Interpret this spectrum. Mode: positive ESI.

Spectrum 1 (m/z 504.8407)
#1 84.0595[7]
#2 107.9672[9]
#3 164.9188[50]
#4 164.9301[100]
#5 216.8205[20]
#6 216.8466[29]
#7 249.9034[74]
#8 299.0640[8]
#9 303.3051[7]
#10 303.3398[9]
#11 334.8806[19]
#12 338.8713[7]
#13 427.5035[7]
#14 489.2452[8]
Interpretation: Likely inorganic or metal-containing ion. Retention time: 66 s.

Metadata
Instrument: Q Exactive HF
Sample: method: C18 reverse phase, positive ESI, Q Exactive HF; run type: medium control
Dataset: Native metabolomics cyanobacteria protease screen
Accession: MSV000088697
